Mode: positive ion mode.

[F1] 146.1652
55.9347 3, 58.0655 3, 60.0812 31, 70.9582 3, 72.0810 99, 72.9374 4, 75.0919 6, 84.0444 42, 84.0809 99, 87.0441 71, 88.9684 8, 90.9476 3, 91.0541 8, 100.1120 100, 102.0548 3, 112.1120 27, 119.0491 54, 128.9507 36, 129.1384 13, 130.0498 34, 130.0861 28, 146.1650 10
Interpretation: Tentatively spermidine, NCCCCNCCCN (C7H19N3, [M+H]+). Some main peaks are unassigned, so the spectrum may be mixed. Elutes at 0.5 min.

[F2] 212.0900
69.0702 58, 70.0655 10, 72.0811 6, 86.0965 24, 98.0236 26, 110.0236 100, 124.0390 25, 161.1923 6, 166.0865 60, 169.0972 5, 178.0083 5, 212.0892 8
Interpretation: Small ions: 110.0236 C5H4NO2+, 98.0236 C4H4NO2+, 86.0965 C5H12N+, 72.0811 C4H10N+, 70.0655 C4H8N+, 69.0702 C5H9+. Commonly read as 86.0965 (leucine or isoleucine immonium), though other structures fit. Elutes at 0.6 min.

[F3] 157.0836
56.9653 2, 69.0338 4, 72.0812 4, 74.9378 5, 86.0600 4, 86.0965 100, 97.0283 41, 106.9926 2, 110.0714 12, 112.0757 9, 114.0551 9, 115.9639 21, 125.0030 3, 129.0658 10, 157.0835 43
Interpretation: Small ions: 129.0658 C5H9N2O2+, 114.0551 C5H8NO2+, 112.0757 C6H10NO+, 110.0714 C5H8N3+, 97.0283 C5H5O2+. Elutes at 0.6 min.

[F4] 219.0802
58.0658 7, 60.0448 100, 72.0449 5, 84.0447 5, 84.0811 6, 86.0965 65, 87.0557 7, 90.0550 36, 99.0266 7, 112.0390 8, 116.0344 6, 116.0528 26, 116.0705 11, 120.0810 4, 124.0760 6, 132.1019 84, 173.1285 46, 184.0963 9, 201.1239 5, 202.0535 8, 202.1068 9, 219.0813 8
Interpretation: C8H15N2O3S+; most likely C8H14N2O3S as [M+H]+. No structure assigned. Elutes at 0.5 min.
Peak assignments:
  m/z 58.0658 C3H8N+ (C5H7NO3S lost)
  m/z 60.0448 C2H6NO+ (C6H9NO2S lost)
  m/z 72.0449 C3H6NO+ (C5H9NO2S lost)
  m/z 84.0447 C4H6NO+ (C4H9NO2S lost)
  m/z 84.0811 C5H10N+ (C3H5NO3S lost)
  m/z 86.0965 C5H12N+ (C3H3NO3S lost)
  m/z 87.0557 C3H7N2O+ (C5H8O2S lost)
  m/z 90.0550 C3H8NO2+ (C5H7NOS lost)
  m/z 99.0266 C5H7S+ (C3H8N2O3 lost)
  m/z 112.0390 C5H6NO2+ (C3H9NOS lost)
  m/z 116.0344 C4H6NO3+ (C4H9NS lost)
  m/z 116.0528 C5H10NS+ (C3H5NO3 lost)
  m/z 116.0705 C5H10NO2+ (C3H5NOS lost)
  m/z 120.0810 C8H10N+ (H5NO3S lost)
  m/z 124.0760 C7H10NO+ (CH5NO2S lost)
  m/z 132.1019 C6H14NO2+ (C2HNOS lost)
  m/z 202.0535 C8H12NO3S+ (NH3 lost)
  m/z 219.0813 precursor

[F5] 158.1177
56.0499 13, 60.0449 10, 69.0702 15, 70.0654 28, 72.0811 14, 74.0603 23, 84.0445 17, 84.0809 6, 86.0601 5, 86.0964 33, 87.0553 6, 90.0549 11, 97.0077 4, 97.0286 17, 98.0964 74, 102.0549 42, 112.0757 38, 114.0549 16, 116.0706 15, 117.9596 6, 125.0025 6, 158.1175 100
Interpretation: C8H16NO2+; most likely C8H15NO2 as [M+H]+. No structure assigned. Elutes at 0.5 min.
Peak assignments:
  m/z 56.0499 C3H6N+ (C5H10O2 lost)
  m/z 60.0449 C2H6NO+ (C6H10O lost)
  m/z 69.0702 C5H9+ (C3H7NO2 lost)
  m/z 70.0654 C4H8N+ (C4H8O2 lost)
  m/z 72.0811 C4H10N+ (C4H6O2 lost)
  m/z 74.0603 C3H8NO+ (C5H8O lost)
  m/z 84.0445 C4H6NO+ (C4H10O lost)
  m/z 84.0809 C5H10N+ (C3H6O2 lost)
  m/z 86.0601 C4H8NO+ (C4H8O lost)
  m/z 86.0964 C5H12N+ (C3H4O2 lost)
  m/z 90.0549 C3H8NO2+ (C5H8 lost)
  m/z 98.0964 C6H12N+ (C2H4O2 lost)
  m/z 102.0549 C4H8NO2+ (C4H8 lost)
  m/z 112.0757 C6H10NO+ (C2H6O lost)
  m/z 114.0549 C5H8NO2+ (C3H8 lost)
  m/z 116.0706 C5H10NO2+ (C3H6 lost)
  m/z 158.1175 precursor

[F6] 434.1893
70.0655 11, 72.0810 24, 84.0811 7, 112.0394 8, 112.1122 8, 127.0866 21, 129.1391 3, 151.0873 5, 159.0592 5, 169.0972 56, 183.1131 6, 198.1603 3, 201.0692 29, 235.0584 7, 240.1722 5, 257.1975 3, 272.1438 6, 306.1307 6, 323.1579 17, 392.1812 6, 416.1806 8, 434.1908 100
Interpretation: C17H32N5O4S2+; most likely C17H31N5O4S2 as [M+H]+. No structure assigned. Likely class: Carboxylic acids and derivatives. Elutes at 0.4 min.
Peak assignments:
  m/z 70.0655 C4H8N+
  m/z 72.0810 C4H10N+
  m/z 84.0811 C5H10N+
  m/z 112.0394 C5H6NO2+
  m/z 112.1122 C7H14N+
  m/z 127.0866 C6H11N2O+
  m/z 129.1391 C7H17N2+
  m/z 151.0873 C8H11N2O+
  m/z 159.0592 C6H11N2OS+
  m/z 169.0972 C8H13N2O2+
  m/z 183.1131 C9H15N2O2+
  m/z 198.1603 C10H20N3O+
  m/z 257.1975 C12H25N4O2+ (C5H7NO2S2 lost)
  m/z 306.1307 C12H24N3O2S2+ (C5H8N2O2 lost)
  m/z 323.1579 C12H27N4O2S2+ (C5H5NO2 lost)
  m/z 434.1908 precursor

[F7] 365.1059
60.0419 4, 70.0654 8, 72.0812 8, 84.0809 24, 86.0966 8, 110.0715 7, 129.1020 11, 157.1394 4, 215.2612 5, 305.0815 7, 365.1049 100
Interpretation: Small ions: 86.0966 C5H12N+, 84.0809 C5H10N+, 72.0812 C4H10N+, 70.0654 C4H8N+. Commonly read as 86.0966 (leucine or isoleucine immonium), 84.0809 (lysine or pipecolate immonium), 70.0654 (proline immonium), though other structures fit. Elutes at 0.5 min.

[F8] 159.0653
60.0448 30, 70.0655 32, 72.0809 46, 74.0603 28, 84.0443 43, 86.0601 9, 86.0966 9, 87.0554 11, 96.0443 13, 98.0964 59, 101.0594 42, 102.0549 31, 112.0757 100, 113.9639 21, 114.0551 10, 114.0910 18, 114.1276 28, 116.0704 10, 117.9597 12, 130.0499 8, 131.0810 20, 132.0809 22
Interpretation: Small ions: 130.0499 C5H8NO3+, 114.0551 C5H8NO2+, 102.0549 C4H8NO2+, 96.0443 C5H6NO+, 87.0554 C3H7N2O+, 86.0601 C4H8NO+, 84.0443 C4H6NO+. Commonly read as 84.0443 (glutamate or glutamine fragment), though other structures fit. Elutes at 0.5 min.

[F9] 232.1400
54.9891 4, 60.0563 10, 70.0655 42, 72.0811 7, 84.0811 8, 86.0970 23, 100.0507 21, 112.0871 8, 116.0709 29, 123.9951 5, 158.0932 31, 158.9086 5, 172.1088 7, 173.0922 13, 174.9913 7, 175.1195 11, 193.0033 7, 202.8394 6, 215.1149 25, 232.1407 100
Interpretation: Tentatively Gly-Arg, N=C(N)NCCCC(NC(=O)CN)C(=O)O or a related isomer (C8H17N5O3, [M+H]+). Likely class: Carboxylic acids and derivatives. Elutes at 0.4 min.
Peak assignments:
  m/z 70.0655 C4H8N+ (C4H10N4O3 lost)
  m/z 72.0811 C4H10N+ (C4H8N4O3 lost)
  m/z 84.0811 C5H10N+ (C3H8N4O3 lost)
  m/z 86.0970 C5H12N+ (C3H6N4O3 lost)
  m/z 100.0507 C3H6N3O+ (C5H12N2O2 lost)
  m/z 112.0871 C5H10N3+ (C3H8N2O3 lost)
  m/z 116.0709 C5H10NO2+ (C3H8N4O lost)
  m/z 158.0932 C6H12N3O2+ (C2H6N2O lost)
  m/z 172.1088 C7H14N3O2+ (CH4N2O lost)
  m/z 173.0922 C7H13N2O3+ (CH5N3 lost)
  m/z 175.1195 C6H15N4O2+ (C2H3NO lost)
  m/z 232.1407 precursor
Candidates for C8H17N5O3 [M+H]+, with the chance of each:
  Gly-Arg, N=C(N)NCCCC(NC(=O)CN)C(=O)O 0.61
  Arginylglycine, N=C(N)NCCCC(N)C(=O)NCC(=O)O 0.03
  none of these 0.36

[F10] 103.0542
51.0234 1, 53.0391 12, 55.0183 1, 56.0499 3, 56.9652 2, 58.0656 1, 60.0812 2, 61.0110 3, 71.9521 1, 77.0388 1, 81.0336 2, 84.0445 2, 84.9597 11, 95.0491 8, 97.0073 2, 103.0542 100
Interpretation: Ion formula C8H7+; adduct and structure open. A better scan would help confirm this. Elutes at 0.5 min.

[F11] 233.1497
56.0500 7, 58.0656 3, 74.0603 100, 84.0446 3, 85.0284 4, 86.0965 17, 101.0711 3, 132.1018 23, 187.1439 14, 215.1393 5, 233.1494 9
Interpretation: C10H21N2O4+; most likely C10H20N2O4 as [M+H]+. No structure assigned. Elutes at 0.6 min.
Peak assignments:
  m/z 56.0500 C3H6N+ (C7H15NO4 lost)
  m/z 74.0603 C3H8NO+ (C7H13NO3 lost)
  m/z 86.0965 C5H12N+ (C5H9NO4 lost)
  m/z 132.1018 C6H14NO2+ (C4H7NO2 lost)
  m/z 187.1439 C9H19N2O2+ (CH2O2 lost)
  m/z 215.1393 C10H19N2O3+ (H2O lost)
  m/z 233.1494 precursor
Candidates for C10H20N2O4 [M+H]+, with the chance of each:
  Threonylleucine, CC(C)CC(NC(=O)C(N)C(C)O)C(=O)O 0.30
  Thr-Ile, CCC(C)C(NC(=O)C(N)C(C)O)C(=O)O 0.10
  none of these 0.60

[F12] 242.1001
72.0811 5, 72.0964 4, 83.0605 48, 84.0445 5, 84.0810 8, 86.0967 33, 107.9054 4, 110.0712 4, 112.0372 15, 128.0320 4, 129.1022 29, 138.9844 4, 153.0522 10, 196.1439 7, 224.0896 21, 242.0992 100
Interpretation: Likely pantothenic acid, CC(C)(CO)C(O)C(=O)NCCC(=O)O (C9H17NO5, [M+Na]+). Elutes at 0.5 min.
Peak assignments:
  m/z 72.0811 C4H10N+ (C5H7NaO5 lost)
  m/z 84.0445 C4H6NO+ (C5H11NaO4 lost)
  m/z 84.0810 C5H10N+ (C4H7NaO5 lost)
  m/z 86.0967 C5H12N+ (C4H5NaO5 lost)
  m/z 112.0372 C3H7NNaO2+ (C6H10O3 lost)
  m/z 128.0320 C3H7NNaO3+ (C6H10O2 lost)
  m/z 153.0522 C6H10NaO3+ (C3H7NO2 lost)
  m/z 224.0896 C9H15NNaO4+ (H2O lost)
  m/z 242.0992 precursor
Candidates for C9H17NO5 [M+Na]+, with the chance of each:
  pantothenic acid, CC(C)(CO)C(O)C(=O)NCCC(=O)O 0.85
  none of these 0.15

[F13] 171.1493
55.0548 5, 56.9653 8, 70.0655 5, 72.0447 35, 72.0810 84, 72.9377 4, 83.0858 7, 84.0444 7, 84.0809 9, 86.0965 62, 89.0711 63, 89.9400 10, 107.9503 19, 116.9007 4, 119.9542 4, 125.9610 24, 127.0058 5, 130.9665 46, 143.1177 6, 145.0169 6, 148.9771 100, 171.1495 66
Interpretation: C9H19N2O+; most likely C9H18N2O as [M+H]+. No structure assigned. Elutes at 0.5 min.
Peak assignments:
  m/z 55.0548 C4H7+ (C5H12N2O lost)
  m/z 70.0655 C4H8N+ (C5H11NO lost)
  m/z 72.0447 C3H6NO+ (C6H13N lost)
  m/z 72.0810 C4H10N+ (C5H9NO lost)
  m/z 83.0858 C6H11+ (C3H8N2O lost)
  m/z 84.0444 C4H6NO+ (C5H13N lost)
  m/z 84.0809 C5H10N+ (C4H9NO lost)
  m/z 86.0965 C5H12N+ (C4H7NO lost)
  m/z 89.0711 C3H9N2O+ (C6H10 lost)
  m/z 143.1177 C7H15N2O+ (C2H4 lost)
  m/z 171.1495 precursor

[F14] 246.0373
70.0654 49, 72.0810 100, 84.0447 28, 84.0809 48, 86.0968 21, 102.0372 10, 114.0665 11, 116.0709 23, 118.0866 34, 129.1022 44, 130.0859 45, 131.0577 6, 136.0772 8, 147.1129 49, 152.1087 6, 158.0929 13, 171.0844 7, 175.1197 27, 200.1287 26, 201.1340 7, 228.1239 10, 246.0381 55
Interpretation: Tentative composition C10H9NNaO5+. Another ion of the same compound would help confirm this. Some main peaks are unassigned, so the spectrum may be mixed. Elutes at 0.5 min.

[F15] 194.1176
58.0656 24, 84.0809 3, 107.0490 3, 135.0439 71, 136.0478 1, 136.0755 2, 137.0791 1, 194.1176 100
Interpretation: Tentatively (4-carboxyphenyl)methyl-trimethylazanium, C[N+](C)(C)Cc1ccc(C(=O)O)cc1 (C11H16NO2, [M]+). Elutes at 0.4 min.
Peak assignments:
  m/z 58.0656 C3H8N+ (C8H8O2 lost)
  m/z 135.0439 C8H7O2+ (C3H9N lost)
  m/z 194.1176 precursor
Candidates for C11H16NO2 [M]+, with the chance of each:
  (4-carboxyphenyl)methyl-trimethylazanium, C[N+](C)(C)Cc1ccc(C(=O)O)cc1 0.57
  (3-carboxyphenyl)methyl-trimethylazanium, C[N+](C)(C)Cc1cccc(C(=O)O)c1 0.06
  none of these 0.37

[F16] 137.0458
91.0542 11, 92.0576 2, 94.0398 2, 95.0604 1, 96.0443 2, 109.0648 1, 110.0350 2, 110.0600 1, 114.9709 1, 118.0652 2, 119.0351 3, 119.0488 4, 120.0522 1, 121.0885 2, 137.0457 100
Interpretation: Ion formula C5H5N4O+; adduct and structure open. Elutes at 0.6 min.

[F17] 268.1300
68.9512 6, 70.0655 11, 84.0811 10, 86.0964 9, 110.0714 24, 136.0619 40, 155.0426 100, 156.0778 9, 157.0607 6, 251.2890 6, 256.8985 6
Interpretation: Small ions: 157.0607 C6H9N2O3+, 136.0619 C5H6N5+, 110.0714 C5H8N3+, 86.0964 C5H12N+, 84.0811 C5H10N+, 70.0655 C4H8N+. Commonly read as 136.0619 (protonated adenine), 110.0714 (histidine immonium), though other structures fit. Elutes at 0.6 min.

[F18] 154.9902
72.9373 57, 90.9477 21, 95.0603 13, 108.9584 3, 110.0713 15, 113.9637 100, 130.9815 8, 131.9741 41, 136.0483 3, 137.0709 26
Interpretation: Likely inorganic or metal-containing ion. Elutes at 0.4 min.

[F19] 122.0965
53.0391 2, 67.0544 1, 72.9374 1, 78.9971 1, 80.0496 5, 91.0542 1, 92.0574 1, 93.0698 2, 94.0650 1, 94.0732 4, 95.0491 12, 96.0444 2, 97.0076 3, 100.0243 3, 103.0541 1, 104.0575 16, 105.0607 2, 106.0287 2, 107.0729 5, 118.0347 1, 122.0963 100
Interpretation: C8H12N+; most likely C8H11N as [M+H]+. No structure assigned. Elutes at 0.5 min.

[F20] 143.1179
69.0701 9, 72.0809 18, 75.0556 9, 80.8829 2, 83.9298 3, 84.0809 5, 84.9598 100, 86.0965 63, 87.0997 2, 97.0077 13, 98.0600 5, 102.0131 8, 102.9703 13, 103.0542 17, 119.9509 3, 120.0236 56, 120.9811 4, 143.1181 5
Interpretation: C7H15N2O+; most likely C7H14N2O as [M+H]+. No structure assigned. Some main peaks are unassigned, so the spectrum may be mixed. Elutes at 0.6 min.

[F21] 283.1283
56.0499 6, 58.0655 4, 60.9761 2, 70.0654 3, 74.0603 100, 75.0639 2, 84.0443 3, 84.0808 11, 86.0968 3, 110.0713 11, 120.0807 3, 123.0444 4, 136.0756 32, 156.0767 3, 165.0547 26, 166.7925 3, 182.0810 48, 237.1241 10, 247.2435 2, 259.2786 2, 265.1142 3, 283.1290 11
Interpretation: Likely Thr-Tyr, CC(O)C(N)C(=O)NC(Cc1ccc(O)cc1)C(=O)O or a close isomer (C13H18N2O5, [M+H]+). Elutes at 0.5 min.
Peak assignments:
  m/z 56.0499 C3H6N+
  m/z 74.0603 C3H8NO+
  m/z 84.0808 C5H10N+ (C8H9NO5 lost)
  m/z 136.0756 C8H10NO+ (C5H9NO4 lost)
  m/z 165.0547 C9H9O3+ (C4H10N2O2 lost)
  m/z 182.0810 C9H12NO3+ (C4H7NO2 lost)
  m/z 237.1241 C12H17N2O3+ (CH2O2 lost)
  m/z 283.1290 precursor
Candidates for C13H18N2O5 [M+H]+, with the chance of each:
  Thr-Tyr, CC(O)C(N)C(=O)NC(Cc1ccc(O)cc1)C(=O)O 0.76
  none of these 0.24

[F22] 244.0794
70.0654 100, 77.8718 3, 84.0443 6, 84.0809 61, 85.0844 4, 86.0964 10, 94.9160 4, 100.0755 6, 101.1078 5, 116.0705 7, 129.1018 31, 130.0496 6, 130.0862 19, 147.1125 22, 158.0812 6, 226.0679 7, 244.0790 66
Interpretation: C8H15NNaO6+; most likely C8H15NO6 as [M+Na]+. No structure assigned. A better scan would help confirm this. Elutes at 0.4 min.
Peak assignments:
  m/z 70.0654 C4H8N+ (C4H7NaO6 lost)
  m/z 84.0443 C4H6NO+ (C4H9NaO5 lost)
  m/z 84.0809 C5H10N+ (C3H5NaO6 lost)
  m/z 86.0964 C5H12N+ (C3H3NaO6 lost)
  m/z 100.0755 C5H10NO+ (C3H5NaO5 lost)
  m/z 116.0705 C5H10NO2+ (C3H5NaO4 lost)
  m/z 130.0496 C5H8NO3+ (C3H7NaO3 lost)
  m/z 130.0862 C6H12NO2+ (C2H3NaO4 lost)
  m/z 158.0812 C7H12NO3+ (CH3NaO3 lost)
  m/z 226.0679 C8H13NNaO5+ (H2O lost)
  m/z 244.0790 precursor
Candidates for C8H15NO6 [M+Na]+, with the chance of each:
  N-Acetyl-D-Mannosamine, CC(=O)NC(C=O)C(O)C(O)C(O)CO 0.12
  N-acetylglucosamine, CC(=O)NC1C(O)OC(CO)C(O)C1O 0.05
  none of these 0.83

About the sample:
Sample origin: Rattus
Instrument: Q Exactive
Preparation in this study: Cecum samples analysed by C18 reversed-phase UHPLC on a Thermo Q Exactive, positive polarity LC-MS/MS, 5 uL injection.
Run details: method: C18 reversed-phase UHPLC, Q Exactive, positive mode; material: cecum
Project: SEED - Rat Cecum
